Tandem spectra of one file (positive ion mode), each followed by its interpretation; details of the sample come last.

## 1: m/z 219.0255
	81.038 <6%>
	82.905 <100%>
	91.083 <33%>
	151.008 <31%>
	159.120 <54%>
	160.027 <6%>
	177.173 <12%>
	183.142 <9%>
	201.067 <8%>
Likely inorganic or metal-containing ion. A better scan would help confirm this. Confidence 0.76. Observed at 1.8 min.

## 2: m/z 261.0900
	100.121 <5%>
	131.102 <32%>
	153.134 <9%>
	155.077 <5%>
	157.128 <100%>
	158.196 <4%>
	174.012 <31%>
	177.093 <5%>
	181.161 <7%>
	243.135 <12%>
The ion is C8H18N2NaO4S+. A better scan would help confirm this. Much of the strong signal is not assigned to this ion. Observed at 1.9 min.

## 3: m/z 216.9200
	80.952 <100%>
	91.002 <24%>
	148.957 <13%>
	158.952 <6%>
Likely inorganic or metal-containing ion. A better scan would help confirm this. Confidence 0.78. Observed at 1.8 min.

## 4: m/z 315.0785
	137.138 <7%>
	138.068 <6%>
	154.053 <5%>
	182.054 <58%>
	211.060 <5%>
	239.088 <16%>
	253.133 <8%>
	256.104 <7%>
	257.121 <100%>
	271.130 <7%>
Tentative composition C10H16N2NaO8+. A better scan would help confirm this. Much of the strong signal is not assigned to this ion. Observed at 1.9 min.

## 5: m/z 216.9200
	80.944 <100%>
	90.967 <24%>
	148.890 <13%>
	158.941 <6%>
Likely inorganic or metal-containing ion. Confidence 0.65. Observed at 1.8 min.

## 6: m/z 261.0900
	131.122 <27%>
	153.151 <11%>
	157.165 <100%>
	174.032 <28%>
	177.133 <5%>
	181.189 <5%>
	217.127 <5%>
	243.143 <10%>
The ion is C8H18N2NaO4S+. A better scan would help confirm this. Much of the strong signal is not assigned to this ion. Observed at 1.8 min.

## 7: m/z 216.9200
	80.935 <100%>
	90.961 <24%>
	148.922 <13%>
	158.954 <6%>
Likely inorganic or metal-containing ion. A better scan would help confirm this. Confidence 0.78. Observed at 1.8 min.

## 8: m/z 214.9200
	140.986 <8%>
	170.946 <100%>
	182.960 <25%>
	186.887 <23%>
Likely inorganic or metal-containing ion. Confidence 0.65. Observed at 1.6 min.

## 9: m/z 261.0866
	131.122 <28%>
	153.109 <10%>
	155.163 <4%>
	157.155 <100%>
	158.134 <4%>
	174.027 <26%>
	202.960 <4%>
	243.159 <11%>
The ion is C8H18N2NaO4S+. A better scan would help confirm this. Much of the strong signal is not assigned to this ion. Observed at 1.8 min.

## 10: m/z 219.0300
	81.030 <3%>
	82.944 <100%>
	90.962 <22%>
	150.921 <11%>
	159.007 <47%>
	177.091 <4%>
Likely inorganic or metal-containing ion. A better scan would help confirm this. Confidence 0.78. Observed at 1.8 min.

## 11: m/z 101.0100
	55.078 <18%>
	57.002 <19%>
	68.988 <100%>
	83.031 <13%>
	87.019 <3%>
Likely inorganic or metal-containing ion. A better scan would help confirm this. Confidence 0.78. Observed at 1.5 min.

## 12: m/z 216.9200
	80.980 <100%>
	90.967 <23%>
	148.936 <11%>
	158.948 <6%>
Likely inorganic or metal-containing ion. A better scan would help confirm this. Confidence 0.78. Observed at 1.7 min.

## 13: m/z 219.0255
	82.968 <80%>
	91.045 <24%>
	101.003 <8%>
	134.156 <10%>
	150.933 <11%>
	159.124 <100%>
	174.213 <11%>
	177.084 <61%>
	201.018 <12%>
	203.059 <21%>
Likely inorganic or metal-containing ion. A better scan would help confirm this. Confidence 0.75. Observed at 1.9 min.

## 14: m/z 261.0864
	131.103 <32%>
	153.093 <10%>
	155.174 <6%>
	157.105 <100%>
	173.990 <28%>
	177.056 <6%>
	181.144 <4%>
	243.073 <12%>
The ion is C8H18N2NaO4S+. A better scan would help confirm this. Much of the strong signal is not assigned to this ion. Observed at 1.8 min.

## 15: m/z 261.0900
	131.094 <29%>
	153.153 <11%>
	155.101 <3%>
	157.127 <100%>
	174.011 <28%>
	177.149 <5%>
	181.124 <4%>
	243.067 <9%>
The ion is C8H18N2NaO4S+. A better scan would help confirm this. Much of the strong signal is not assigned to this ion. Observed at 1.8 min.

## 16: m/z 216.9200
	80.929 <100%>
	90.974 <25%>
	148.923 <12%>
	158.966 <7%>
Likely inorganic or metal-containing ion. A better scan would help confirm this. Confidence 0.78. Observed at 1.7 min.

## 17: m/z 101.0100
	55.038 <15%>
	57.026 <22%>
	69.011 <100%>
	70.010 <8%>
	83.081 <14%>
Likely inorganic or metal-containing ion. A better scan would help confirm this. Confidence 0.78. Observed at 1.6 min.

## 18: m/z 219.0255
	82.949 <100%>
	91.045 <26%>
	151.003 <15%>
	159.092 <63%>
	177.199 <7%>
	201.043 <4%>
Likely inorganic or metal-containing ion. A better scan would help confirm this. Confidence 0.77. Observed at 1.8 min.

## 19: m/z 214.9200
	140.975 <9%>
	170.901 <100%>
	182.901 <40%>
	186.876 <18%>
Likely inorganic or metal-containing ion. Confidence 0.65. Observed at 1.5 min.

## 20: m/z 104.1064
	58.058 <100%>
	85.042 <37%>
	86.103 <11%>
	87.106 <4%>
Tentative composition C5H14NO+. Much of the strong signal is not assigned to this ion. Observed at 1.9 min.

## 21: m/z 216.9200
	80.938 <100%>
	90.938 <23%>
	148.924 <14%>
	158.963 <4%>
Likely inorganic or metal-containing ion. Confidence 0.80. Observed at 1.8 min.

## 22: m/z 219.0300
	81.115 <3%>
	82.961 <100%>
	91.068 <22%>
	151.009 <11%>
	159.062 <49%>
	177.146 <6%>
Likely inorganic or metal-containing ion. A better scan would help confirm this. Confidence 0.78. Observed at 1.8 min.

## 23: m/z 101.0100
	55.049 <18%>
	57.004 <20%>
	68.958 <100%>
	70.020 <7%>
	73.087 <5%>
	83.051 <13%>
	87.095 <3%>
Likely inorganic or metal-containing ion. A better scan would help confirm this. Confidence 0.78. Observed at 1.6 min.

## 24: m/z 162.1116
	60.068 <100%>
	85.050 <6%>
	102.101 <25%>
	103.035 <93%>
The ion is C7H16NO3+. A better scan would help confirm this. Much of the strong signal is not assigned to this ion. Observed at 1.9 min.

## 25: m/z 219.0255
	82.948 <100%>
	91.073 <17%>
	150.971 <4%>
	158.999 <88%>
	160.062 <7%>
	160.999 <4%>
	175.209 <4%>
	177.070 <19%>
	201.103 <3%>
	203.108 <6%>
Likely inorganic or metal-containing ion. A better scan would help confirm this. Confidence 0.76. Observed at 1.9 min.

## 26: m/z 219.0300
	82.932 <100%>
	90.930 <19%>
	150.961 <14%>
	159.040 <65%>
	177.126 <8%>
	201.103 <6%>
Likely inorganic or metal-containing ion. A better scan would help confirm this. Confidence 0.78. Observed at 1.8 min.

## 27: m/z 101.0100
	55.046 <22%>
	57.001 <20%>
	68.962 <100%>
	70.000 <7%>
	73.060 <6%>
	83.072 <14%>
Likely inorganic or metal-containing ion. A better scan would help confirm this. Confidence 0.78. Observed at 1.6 min.

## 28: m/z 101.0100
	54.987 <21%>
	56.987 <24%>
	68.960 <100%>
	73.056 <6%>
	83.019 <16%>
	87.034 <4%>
Likely inorganic or metal-containing ion. A better scan would help confirm this. Confidence 0.78. Observed at 1.5 min.

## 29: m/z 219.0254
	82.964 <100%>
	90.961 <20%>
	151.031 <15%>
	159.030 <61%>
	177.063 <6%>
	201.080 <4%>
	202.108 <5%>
Likely inorganic or metal-containing ion. A better scan would help confirm this. Confidence 0.78. Observed at 1.8 min.

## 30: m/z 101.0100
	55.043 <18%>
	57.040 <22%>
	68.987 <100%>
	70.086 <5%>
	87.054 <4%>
Likely inorganic or metal-containing ion. A better scan would help confirm this. Confidence 0.78. Observed at 1.5 min.

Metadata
Source: Homo sapiens
Acquired on: LTQ Orbitrap Velos (Thermo Scientific)
Preparation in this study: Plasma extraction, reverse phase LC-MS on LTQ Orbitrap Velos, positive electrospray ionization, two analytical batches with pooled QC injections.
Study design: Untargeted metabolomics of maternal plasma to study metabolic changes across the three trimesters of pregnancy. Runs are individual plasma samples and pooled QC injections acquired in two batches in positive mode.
Sample metadata: material: maternal plasma
Project: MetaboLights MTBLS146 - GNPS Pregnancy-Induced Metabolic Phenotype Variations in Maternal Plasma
